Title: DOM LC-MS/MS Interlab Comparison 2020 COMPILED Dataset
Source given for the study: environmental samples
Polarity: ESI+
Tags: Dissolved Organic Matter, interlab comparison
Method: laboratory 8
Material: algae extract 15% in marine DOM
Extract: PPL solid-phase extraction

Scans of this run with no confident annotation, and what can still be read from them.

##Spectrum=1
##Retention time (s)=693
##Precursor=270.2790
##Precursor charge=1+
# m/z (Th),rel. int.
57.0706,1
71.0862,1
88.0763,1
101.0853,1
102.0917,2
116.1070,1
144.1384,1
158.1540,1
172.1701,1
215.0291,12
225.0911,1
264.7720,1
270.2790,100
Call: Likely formula C17H35NO ([M+H]+, ion C17H36NO+).

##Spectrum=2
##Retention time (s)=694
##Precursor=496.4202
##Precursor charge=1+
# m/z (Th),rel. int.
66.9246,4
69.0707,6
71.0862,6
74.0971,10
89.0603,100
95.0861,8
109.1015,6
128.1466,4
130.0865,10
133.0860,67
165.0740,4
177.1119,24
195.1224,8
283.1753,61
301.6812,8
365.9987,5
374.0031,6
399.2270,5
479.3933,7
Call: Likely formula C26H54O7 ([M+NH4]+, ion C26H58NO7+). (p = 0.89).
Structure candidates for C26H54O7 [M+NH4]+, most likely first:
3,6,9,12,15,18-Hexaoxadotriacontan-1-ol, CCCCCCCCCCCCCCOCCOCCOCCOCCOCCOCCO (0.30)
CCCCCCCCCCCCC(C)OCCOCCOCCOCCOCCOCCO (in silico) (0.07)
none of these (0.63)

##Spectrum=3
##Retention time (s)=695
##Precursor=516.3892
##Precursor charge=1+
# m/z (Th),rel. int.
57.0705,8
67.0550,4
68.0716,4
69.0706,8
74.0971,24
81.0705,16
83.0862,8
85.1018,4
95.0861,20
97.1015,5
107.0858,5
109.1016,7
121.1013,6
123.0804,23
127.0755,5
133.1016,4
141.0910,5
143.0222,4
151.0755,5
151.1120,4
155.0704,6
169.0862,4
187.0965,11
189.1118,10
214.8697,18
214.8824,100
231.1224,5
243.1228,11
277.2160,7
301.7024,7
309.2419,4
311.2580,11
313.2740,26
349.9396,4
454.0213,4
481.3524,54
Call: Neutral losses: H2O + NH3 to 481.3524. Best ion formula, uncertain: C28H54NO7+. This scan alone may not settle the call. (p = 0.84)

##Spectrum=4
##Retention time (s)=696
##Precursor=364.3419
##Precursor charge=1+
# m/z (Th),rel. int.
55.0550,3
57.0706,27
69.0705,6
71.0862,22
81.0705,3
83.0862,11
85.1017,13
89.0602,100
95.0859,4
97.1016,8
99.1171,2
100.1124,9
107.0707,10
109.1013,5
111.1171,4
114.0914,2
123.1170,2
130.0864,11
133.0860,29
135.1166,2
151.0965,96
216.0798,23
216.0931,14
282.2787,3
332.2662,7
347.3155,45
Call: Neutral losses: NH3 to 347.3155. Tentatively 2-[2-(2-tetradecoxyethoxy)ethoxy]ethanol, CCCCCCCCCCCCCCOCCOCCOCCO or a related isomer (C20H42O4, [M+NH4]+). (p = 0.58).
Structure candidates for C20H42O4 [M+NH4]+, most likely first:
2-[2-(2-tetradecoxyethoxy)ethoxy]ethanol, CCCCCCCCCCCCCCOCCOCCOCCO (0.58)
none of these (0.42)

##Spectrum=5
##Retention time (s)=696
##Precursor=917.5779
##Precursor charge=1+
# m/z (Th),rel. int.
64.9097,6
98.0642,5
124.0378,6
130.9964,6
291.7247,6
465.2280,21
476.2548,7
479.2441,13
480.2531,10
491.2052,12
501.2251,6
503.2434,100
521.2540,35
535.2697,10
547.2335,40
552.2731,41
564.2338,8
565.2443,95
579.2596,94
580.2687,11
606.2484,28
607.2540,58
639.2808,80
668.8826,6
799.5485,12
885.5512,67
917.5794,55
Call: Best ion formula, uncertain: C56H77N4O7+. (p = 0.54).
Structure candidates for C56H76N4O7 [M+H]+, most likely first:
C=Cc1c(C)c2cc3nc(c4c5nc(cc6[nH]c(cc1[nH]2)c(C)c6CC)C(C)=C5C(=O)OC4(OC)C(=O)OC)C(CCC(=O)OCC=C(C)CCCC(C)CCCC(C)CCCC(C)C)C3C (0.27)
C=Cc1c2[nH]c(c1C)C=C1N=C(C(=C(O)C(=O)OC)C3=NC(=CC4=NC(=C2)C(C)=C4CC)C(C)=C3C(=O)OC)C(CCC(=O)OCC=C(C)CCCC(C)CCCC(C)CCCC(C)C)C1C (0.04)
none of these (0.69)

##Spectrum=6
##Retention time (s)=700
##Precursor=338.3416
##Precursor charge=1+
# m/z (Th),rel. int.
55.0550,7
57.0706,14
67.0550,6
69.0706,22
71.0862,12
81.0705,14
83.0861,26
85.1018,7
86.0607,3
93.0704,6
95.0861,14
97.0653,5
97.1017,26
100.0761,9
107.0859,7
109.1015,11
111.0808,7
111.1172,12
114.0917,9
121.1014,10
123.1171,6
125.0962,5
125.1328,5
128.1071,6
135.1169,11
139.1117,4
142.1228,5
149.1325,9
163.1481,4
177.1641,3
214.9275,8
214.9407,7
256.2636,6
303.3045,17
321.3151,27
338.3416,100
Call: Neutral losses: NH3 to 321.3151, H2O + NH3 to 303.3045. Likely formula C22H43NO ([M+H]+, ion C22H44NO+). (p = 0.95)

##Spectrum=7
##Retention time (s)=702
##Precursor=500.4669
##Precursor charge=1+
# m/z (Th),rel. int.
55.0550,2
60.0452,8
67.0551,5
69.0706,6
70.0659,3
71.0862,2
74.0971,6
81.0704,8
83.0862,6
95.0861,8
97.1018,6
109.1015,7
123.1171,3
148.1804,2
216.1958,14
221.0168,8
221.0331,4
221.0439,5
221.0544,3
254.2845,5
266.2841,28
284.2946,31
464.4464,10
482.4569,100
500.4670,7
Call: Neutral losses: H2O to 482.4569. Tentatively the lipid Cer 30:0;O3 (C30H61NO4, [M+H]+). (p = 0.52)

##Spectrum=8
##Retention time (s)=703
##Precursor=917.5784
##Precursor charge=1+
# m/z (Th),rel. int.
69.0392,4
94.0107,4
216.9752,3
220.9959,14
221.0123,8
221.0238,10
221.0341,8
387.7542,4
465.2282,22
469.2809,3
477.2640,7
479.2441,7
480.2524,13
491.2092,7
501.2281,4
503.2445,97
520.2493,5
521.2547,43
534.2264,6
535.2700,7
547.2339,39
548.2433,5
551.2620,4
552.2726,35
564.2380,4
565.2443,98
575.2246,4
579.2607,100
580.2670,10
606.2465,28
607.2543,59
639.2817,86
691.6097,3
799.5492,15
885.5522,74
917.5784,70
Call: Best ion formula, uncertain: C56H77N4O7+. (p = 0.54).
Structure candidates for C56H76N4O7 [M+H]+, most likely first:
C=Cc1c(C)c2cc3nc(c4c5nc(cc6[nH]c(cc1[nH]2)c(C)c6CC)C(C)=C5C(=O)OC4(OC)C(=O)OC)C(CCC(=O)OCC=C(C)CCCC(C)CCCC(C)CCCC(C)C)C3C (0.27)
C=Cc1c2[nH]c(c1C)C=C1N=C(C(=C(O)C(=O)OC)C3=NC(=CC4=NC(=C2)C(C)=C4CC)C(C)=C3C(=O)OC)C(CCC(=O)OCC=C(C)CCCC(C)CCCC(C)CCCC(C)C)C1C (0.04)
none of these (0.69)

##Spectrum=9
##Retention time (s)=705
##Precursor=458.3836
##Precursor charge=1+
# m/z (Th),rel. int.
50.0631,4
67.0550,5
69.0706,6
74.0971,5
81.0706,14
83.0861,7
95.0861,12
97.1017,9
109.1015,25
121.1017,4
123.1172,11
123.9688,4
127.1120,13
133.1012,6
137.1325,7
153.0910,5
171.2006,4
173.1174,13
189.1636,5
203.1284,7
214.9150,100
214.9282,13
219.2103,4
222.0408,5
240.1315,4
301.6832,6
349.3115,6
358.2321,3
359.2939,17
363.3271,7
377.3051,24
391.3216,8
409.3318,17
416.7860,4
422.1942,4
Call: Best ion formula, uncertain: C26H52NO5+.

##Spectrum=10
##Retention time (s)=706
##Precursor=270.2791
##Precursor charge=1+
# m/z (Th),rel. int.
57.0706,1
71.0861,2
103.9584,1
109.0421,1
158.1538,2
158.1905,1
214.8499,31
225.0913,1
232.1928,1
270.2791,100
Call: Best ion formula, uncertain: C17H36NO+. This scan alone may not settle the call.

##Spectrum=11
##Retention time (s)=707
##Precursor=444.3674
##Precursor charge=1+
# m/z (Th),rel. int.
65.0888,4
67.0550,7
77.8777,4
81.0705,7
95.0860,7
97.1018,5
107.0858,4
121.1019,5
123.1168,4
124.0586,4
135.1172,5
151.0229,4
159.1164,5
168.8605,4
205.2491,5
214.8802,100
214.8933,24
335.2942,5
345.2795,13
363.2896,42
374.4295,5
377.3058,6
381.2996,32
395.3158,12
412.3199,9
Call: Best ion formula, uncertain: C25H50NO5+. This scan alone may not settle the call.

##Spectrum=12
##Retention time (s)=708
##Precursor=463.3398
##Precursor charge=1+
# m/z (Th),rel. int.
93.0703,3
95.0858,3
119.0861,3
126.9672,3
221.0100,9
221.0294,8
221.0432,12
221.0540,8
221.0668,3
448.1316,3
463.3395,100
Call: Ion formula C26H48NaO5+; adduct and structure open. Another ion of the same compound would help confirm this.

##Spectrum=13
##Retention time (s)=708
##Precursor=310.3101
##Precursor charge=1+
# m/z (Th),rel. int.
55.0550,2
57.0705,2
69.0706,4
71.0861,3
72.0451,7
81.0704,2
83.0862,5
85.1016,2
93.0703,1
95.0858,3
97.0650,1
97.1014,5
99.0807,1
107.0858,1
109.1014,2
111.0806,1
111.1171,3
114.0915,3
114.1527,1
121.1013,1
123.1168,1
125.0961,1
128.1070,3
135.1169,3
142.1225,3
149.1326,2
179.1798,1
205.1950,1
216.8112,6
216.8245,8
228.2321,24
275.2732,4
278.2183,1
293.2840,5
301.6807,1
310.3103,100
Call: Neutral losses: NH3 to 293.2840, H2O + NH3 to 275.2732. Tentatively the lipid FA 20:1 amide (C20H39NO, [M+H]+). (p = 0.50)

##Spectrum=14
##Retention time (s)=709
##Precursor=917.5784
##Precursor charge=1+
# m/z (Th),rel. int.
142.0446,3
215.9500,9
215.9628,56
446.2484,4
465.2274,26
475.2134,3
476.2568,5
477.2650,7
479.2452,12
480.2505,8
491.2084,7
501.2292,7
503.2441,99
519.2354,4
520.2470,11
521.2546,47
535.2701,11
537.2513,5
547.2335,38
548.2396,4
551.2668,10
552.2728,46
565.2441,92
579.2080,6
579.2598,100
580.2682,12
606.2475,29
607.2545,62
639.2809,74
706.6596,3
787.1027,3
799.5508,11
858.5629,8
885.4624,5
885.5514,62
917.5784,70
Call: Best ion formula, uncertain: C56H77N4O7+. (p = 0.54).
Structure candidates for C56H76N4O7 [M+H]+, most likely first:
C=Cc1c(C)c2cc3nc(c4c5nc(cc6[nH]c(cc1[nH]2)c(C)c6CC)C(C)=C5C(=O)OC4(OC)C(=O)OC)C(CCC(=O)OCC=C(C)CCCC(C)CCCC(C)CCCC(C)C)C3C (0.27)
C=Cc1c2[nH]c(c1C)C=C1N=C(C(=C(O)C(=O)OC)C3=NC(=CC4=NC(=C2)C(C)=C4CC)C(C)=C3C(=O)OC)C(CCC(=O)OCC=C(C)CCCC(C)CCCC(C)CCCC(C)C)C1C (0.04)
none of these (0.69)

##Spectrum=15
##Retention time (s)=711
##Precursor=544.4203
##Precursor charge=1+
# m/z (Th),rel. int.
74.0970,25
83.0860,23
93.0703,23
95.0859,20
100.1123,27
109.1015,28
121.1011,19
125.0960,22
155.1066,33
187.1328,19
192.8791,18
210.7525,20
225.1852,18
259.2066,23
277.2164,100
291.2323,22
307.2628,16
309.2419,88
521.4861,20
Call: Best ion formula, uncertain: C30H58NO7+. This scan alone may not settle the call. (p = 0.70)

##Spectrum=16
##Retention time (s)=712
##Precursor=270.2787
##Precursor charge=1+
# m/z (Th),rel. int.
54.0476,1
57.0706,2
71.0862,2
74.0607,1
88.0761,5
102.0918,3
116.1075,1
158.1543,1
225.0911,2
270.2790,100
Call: Tentatively Heptadecanamide, CCCCCCCCCCCCCCCCC(N)=O or a related isomer (C17H35NO, [M+H]+). (p = 0.56).
Structure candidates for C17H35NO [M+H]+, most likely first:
Heptadecanamide, CCCCCCCCCCCCCCCCC(N)=O (0.56)
none of these (0.44)
